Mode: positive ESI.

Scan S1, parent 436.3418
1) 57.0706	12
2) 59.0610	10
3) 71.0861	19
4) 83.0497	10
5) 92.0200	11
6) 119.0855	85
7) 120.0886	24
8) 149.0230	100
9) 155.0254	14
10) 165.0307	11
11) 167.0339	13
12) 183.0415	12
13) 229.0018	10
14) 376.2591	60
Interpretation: Likely formula C26H42O4 ([M+NH4]+, ion C26H46NO4+). Class: Benzene and substituted derivatives. Retention time: 2.6 min.
Fragment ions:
- 167.0339: C8H7O4+
- 149.0230: C8H5O3+
- 119.0855: C9H11+
- 83.0497: C5H7O+
- 71.0861: C5H11+
- 57.0706: C4H9+

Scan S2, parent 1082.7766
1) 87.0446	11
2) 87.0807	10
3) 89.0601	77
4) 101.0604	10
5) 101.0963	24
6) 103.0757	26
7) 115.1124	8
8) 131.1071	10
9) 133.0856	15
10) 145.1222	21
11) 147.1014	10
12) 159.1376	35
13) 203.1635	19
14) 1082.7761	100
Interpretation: Fragments with one fitting formula: 147.1014 C7H15O3+, 145.1222 C8H17O2+, 131.1071 C7H15O2+, 115.1124 C7H15O+, 103.0757 C5H11O2+, 101.0963 C6H13O+, 101.0604 C5H9O2+, 89.0601 C4H9O2+, 87.0807 C5H11O+, 87.0446 C4H7O2+. Retention time: 2.6 min.

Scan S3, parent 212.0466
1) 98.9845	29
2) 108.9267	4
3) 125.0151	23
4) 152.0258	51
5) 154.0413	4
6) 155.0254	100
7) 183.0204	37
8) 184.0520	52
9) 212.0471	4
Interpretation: Precursor loses CO to 184.0520, C2H4O2 to 152.0258. Retention time: 2.9 min.

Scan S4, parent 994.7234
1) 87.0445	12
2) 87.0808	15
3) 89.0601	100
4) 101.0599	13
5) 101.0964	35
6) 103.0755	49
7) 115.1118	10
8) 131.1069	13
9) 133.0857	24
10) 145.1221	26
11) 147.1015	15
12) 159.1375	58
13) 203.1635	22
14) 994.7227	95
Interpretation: Tentative composition C49H104NO18+. Retention time: 2.7 min.
Fragment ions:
- 994.7227: C49H104NO18+ (precursor)
- 159.1375: C9H19O2+
- 147.1015: C7H15O3+
- 145.1221: C8H17O2+
- 133.0857: C6H13O3+
- 131.1069: C7H15O2+
- 115.1118: C7H15O+
- 103.0755: C5H11O2+
- 101.0964: C6H13O+
- 101.0599: C5H9O2+
- 89.0601: C4H9O2+
- 87.0808: C5H11O+
- 87.0445: C4H7O2+

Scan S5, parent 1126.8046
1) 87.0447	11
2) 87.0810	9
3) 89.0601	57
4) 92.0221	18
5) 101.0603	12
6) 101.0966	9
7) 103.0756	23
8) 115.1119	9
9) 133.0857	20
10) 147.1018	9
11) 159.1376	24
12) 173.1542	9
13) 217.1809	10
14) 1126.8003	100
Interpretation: Fragments with one fitting formula: 173.1542 C10H21O2+, 147.1018 C7H15O3+, 133.0857 C6H13O3+, 115.1119 C7H15O+, 103.0756 C5H11O2+, 101.0966 C6H13O+, 101.0603 C5H9O2+, 89.0601 C4H9O2+, 87.0810 C5H11O+, 87.0447 C4H7O2+. Retention time: 2.6 min.

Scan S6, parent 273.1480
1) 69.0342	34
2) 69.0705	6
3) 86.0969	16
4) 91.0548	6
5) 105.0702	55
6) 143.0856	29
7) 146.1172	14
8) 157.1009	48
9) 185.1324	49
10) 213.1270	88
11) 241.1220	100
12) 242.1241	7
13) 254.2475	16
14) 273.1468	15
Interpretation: Precursor loses CH4O to 241.1220, C2H4O2 to 213.1270. Fragments with one fitting formula: 143.0856 C11H11+, 105.0702 C8H9+, 91.0548 C7H7+, 86.0969 C5H12N+, 69.0705 C5H9+. Retention time: 2.6 min.

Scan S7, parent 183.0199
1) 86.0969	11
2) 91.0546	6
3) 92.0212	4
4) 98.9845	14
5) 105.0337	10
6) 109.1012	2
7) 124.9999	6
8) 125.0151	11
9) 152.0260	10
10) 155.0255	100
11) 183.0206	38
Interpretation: Precursor loses CO to 155.0255. Fragments with one fitting formula: 91.0546 C7H7+. Retention time: 2.9 min.

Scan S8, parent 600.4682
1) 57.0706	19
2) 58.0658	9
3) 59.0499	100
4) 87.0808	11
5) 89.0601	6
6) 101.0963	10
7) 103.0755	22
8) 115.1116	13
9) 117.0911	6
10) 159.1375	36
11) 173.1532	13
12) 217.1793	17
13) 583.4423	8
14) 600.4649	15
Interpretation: Likely formula C30H62O10 ([M+NH4]+, ion C30H66NO10+). Class: Organooxygen compounds. Retention time: 2.9 min.
Fragment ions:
- 600.4649: C30H66NO10+ (precursor)
- 583.4423: C30H63O10+ (NH3 lost)
- 217.1793: C12H25O3+
- 173.1532: C10H21O2+
- 159.1375: C9H19O2+
- 117.0911: C6H13O2+
- 115.1116: C7H15O+
- 103.0755: C5H11O2+
- 101.0963: C6H13O+
- 89.0601: C4H9O2+
- 87.0808: C5H11O+
- 59.0499: C3H7O+
- 57.0706: C4H9+

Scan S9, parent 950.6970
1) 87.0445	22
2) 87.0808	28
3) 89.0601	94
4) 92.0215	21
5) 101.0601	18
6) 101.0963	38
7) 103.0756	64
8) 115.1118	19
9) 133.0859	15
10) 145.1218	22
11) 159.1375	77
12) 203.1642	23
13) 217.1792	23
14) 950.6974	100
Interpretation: Likely formula C47H96O17 ([M+NH4]+, ion C47H100NO17+). Class: Organooxygen compounds. Retention time: 2.8 min.
Fragment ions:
- 950.6974: C47H100NO17+ (precursor)
- 203.1642: C11H23O3+
- 159.1375: C9H19O2+
- 145.1218: C8H17O2+
- 133.0859: C6H13O3+
- 115.1118: C7H15O+
- 103.0756: C5H11O2+
- 101.0963: C6H13O+
- 101.0601: C5H9O2+
- 89.0601: C4H9O2+
- 87.0808: C5H11O+
- 87.0445: C4H7O2+

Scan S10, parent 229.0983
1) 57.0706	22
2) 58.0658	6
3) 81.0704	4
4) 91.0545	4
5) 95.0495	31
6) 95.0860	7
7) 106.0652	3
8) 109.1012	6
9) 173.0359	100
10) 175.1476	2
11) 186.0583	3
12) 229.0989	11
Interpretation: Likely formula C11H17O3P ([M+H]+, ion C11H18O3P+). Class: Benzene and substituted derivatives. Retention time: 3.0 min.
Fragment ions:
- 229.0989: C11H18O3P+ (precursor)
- 173.0359: C7H10O3P+ (C4H8 lost)
- 109.1012: C8H13+
- 95.0860: C7H11+
- 91.0545: C7H7+
- 81.0704: C6H9+
- 57.0706: C4H9+
Ranked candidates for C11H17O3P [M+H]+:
- (4-tert-butylphenoxy)-methylphosphinic acid, CC(C)(C)c1ccc(OP(C)(=O)O)cc1, p=0.10
- [butoxy(methyl)phosphoryl]oxybenzene, CCCCOP(C)(=O)Oc1ccccc1, p=0.05
- not listed, p=0.85

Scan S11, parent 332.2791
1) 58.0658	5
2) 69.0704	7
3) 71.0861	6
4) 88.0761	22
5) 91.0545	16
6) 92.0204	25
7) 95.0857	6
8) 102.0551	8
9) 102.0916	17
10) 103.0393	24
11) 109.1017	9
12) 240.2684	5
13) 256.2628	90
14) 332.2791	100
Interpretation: Tentative composition C18H38NO4+. Retention time: 2.6 min.

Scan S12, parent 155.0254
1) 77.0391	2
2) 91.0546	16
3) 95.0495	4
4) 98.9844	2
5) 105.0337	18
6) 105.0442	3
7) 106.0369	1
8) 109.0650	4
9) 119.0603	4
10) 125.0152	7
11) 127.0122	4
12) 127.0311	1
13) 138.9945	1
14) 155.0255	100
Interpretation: Likely formula C8H7ClO ([M+H]+, ion C8H8ClO+). Retention time: 2.9 min.
Fragment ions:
- 155.0255: C8H8ClO+ (precursor)
- 138.9945: C7H4ClO+ (CH4 lost)
- 127.0311: C7H8Cl+ (CO lost)
- 125.0152: C7H6Cl+ (CH2O lost)
- 105.0337: C7H5O+ (CH3Cl lost)
- 95.0495: C6H7O+ (C2HCl lost)
- 91.0546: C7H7+ (CHClO lost)
- 77.0391: C6H5+ (C2H3ClO lost)
Ranked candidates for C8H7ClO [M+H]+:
- Phenacyl chloride, O=C(CCl)c1ccccc1, p=0.35
- 1-(2-chlorophenyl)ethanone, CC(=O)c1ccccc1Cl, p=0.03
- not listed, p=0.62

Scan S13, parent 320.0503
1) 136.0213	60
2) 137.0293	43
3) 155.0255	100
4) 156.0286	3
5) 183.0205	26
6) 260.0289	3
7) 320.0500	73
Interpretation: Likely formula C16H14ClNO2S ([M+H]+, ion C16H15ClNO2S+). Class: Carboxylic acids and derivatives. Retention time: 2.5 min.
Fragment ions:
- 320.0500: C16H15ClNO2S+ (precursor)
- 183.0205: C9H8ClO2+
- 155.0255: C8H8ClO+
- 137.0293: C7H7NS+•
- 136.0213: C7H6NS+

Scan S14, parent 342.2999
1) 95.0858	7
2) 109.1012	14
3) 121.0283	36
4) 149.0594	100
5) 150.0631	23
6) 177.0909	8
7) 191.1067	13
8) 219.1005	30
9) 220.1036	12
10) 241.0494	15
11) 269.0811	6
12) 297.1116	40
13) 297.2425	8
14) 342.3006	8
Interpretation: Tentative composition C20H40NO3+. Retention time: 2.4 min.

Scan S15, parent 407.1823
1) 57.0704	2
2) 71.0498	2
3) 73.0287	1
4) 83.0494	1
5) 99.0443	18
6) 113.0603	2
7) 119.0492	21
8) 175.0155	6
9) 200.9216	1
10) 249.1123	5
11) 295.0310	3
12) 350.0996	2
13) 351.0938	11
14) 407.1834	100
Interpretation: Fragments with one fitting formula: 113.0603 C6H9O2+, 99.0443 C5H7O2+, 83.0494 C5H7O+, 71.0498 C4H7O+, 57.0704 C4H9+. Retention time: 2.6 min.

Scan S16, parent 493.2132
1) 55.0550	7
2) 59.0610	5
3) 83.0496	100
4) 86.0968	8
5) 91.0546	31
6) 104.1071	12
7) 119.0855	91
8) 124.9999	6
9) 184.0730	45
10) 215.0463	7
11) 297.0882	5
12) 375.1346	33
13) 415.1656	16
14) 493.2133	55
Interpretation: Fragments with one fitting formula: 119.0855 C9H11+, 104.1071 C5H14NO+, 91.0546 C7H7+, 86.0968 C5H12N+, 83.0496 C5H7O+, 59.0610 C2H7N2+. Retention time: 2.8 min.

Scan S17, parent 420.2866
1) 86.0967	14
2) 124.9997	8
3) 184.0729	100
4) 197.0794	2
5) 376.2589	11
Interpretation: Tentative composition C21H43NO5P+. Retention time: 2.9 min.
Fragment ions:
- 184.0729: C5H15NO4P+
- 124.9997: C2H6O4P+
- 86.0967: C5H12N+

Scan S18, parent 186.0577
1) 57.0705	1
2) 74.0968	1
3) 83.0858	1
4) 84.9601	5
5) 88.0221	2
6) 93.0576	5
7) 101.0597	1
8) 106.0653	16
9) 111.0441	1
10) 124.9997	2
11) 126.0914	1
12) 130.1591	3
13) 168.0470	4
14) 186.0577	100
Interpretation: Tentative composition C8H12NO2S+. Retention time: 3.0 min.
Fragment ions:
- 186.0577: C8H12NO2S+ (precursor)
- 126.0914: C7H12NO+ (COS lost)
- 111.0441: C6H7O2+ (C2H5NS lost)
- 106.0653: C7H8N+ (CH4O2S lost)
- 101.0597: C5H9O2+ (C3H3NS lost)
- 93.0576: C6H7N+•
- 88.0221: C3H6NS+ (C5H6O2 lost)
- 83.0858: C6H11+
- 57.0705: C4H9+

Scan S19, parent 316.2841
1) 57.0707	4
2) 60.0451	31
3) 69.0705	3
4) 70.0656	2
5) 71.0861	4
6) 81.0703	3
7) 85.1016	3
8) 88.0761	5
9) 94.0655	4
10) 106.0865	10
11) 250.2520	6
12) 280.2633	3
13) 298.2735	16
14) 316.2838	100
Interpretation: Likely formula C18H37NO3 ([M+H]+, ion C18H38NO3+). Retention time: 2.8 min.
Fragment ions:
- 316.2838: C18H38NO3+ (precursor)
- 280.2633: C18H34NO+ (2 H2O lost)
- 106.0865: C4H12NO2+
- 94.0655: C6H8N+
- 88.0761: C4H10NO+
- 85.1016: C6H13+
- 81.0703: C6H9+
- 71.0861: C5H11+
- 70.0656: C4H8N+
- 69.0705: C5H9+
- 60.0451: C2H6NO+
- 57.0707: C4H9+

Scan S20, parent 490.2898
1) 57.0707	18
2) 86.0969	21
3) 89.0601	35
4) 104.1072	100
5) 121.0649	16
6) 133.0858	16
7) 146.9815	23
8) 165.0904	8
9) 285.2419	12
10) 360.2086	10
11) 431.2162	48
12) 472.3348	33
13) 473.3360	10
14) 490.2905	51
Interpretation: Tentatively the lipid LPC 14:0 (C22H46NO7P, [M+Na]+). Retention time: 2.9 min.
Fragment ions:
- 490.2905: C22H46NNaO7P+ (precursor)
- 165.0904: C10H13O2+
- 146.9815: C2H5NaO4P+
- 133.0858: C6H13O3+
- 121.0649: C8H9O+
- 104.1072: C5H14NO+
- 89.0601: C4H9O2+
- 86.0969: C5H12N+
- 57.0707: C4H9+

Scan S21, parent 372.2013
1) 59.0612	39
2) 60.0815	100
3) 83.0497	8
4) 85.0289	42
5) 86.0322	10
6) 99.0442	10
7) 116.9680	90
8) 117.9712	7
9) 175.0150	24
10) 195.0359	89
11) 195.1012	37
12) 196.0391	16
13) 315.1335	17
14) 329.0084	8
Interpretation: Tentative composition C18H30NO7+. Retention time: 2.4 min.

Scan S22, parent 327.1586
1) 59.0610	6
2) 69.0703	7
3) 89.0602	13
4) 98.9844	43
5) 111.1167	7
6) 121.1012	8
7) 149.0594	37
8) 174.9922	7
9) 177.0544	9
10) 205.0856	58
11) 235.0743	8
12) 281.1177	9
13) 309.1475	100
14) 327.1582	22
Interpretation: Likely formula C20H22O4 ([M+H]+, ion C20H23O4+). Retention time: 2.5 min.

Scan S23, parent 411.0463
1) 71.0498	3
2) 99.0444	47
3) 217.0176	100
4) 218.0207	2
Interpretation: Fragments with one fitting formula: 99.0444 C5H7O2+. Tentative formulas, best first: C11H17N4O9P2+, score 0.18. Retention time: 2.8 min.

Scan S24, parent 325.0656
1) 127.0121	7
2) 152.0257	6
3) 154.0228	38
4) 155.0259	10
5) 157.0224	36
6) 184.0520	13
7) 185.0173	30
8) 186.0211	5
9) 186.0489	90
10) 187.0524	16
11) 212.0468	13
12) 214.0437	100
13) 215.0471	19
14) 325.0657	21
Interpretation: Tentative formulas, best first: C13H13N2O8+, score 0.16. Retention time: 2.9 min.

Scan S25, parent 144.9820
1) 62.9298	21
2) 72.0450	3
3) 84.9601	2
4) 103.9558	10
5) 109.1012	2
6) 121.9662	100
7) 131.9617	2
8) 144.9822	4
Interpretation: Reads as inorganic or metal-containing ion. Retention time: 2.8 min.

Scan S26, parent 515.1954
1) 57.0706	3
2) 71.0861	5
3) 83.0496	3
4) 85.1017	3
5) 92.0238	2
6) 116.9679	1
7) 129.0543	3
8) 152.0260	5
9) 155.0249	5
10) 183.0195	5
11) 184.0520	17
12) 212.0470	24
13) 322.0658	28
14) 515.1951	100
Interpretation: Fragments with one fitting formula: 85.1017 C6H13+, 83.0496 C5H7O+, 71.0861 C5H11+. Tentative formulas, best first: C25H31N4O6S+, score 0.15; C19H32N4NaO11+, score 0.08. Retention time: 2.8 min.

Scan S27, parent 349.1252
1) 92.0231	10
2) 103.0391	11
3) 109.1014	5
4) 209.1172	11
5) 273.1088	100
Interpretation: Tentative composition C16H22NaO7+. This ion alone may not settle the call. Retention time: 2.5 min.

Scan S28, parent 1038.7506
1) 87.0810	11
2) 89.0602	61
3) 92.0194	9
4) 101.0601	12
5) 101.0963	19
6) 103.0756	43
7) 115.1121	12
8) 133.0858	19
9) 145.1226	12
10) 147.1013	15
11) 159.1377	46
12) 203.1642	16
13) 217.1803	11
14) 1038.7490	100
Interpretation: Tentative composition C51H108NO19+. Retention time: 2.7 min.
Fragment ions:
- 1038.7490: C51H108NO19+ (precursor)
- 217.1803: C12H25O3+
- 203.1642: C11H23O3+
- 159.1377: C9H19O2+
- 147.1013: C7H15O3+
- 145.1226: C8H17O2+
- 133.0858: C6H13O3+
- 115.1121: C7H15O+
- 103.0756: C5H11O2+
- 101.0963: C6H13O+
- 101.0601: C5H9O2+
- 89.0602: C4H9O2+
- 87.0810: C5H11O+

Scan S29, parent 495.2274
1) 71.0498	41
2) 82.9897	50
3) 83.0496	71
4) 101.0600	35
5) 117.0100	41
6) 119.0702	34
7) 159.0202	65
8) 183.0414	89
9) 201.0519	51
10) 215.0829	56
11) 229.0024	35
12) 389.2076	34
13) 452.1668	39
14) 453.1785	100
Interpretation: Fragments with one fitting formula: 119.0702 C5H11O3+, 101.0600 C5H9O2+, 83.0496 C5H7O+, 71.0498 C4H7O+. Retention time: 2.4 min.

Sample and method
Species: Homo sapiens
MS platform: Q-Exactive MS
Study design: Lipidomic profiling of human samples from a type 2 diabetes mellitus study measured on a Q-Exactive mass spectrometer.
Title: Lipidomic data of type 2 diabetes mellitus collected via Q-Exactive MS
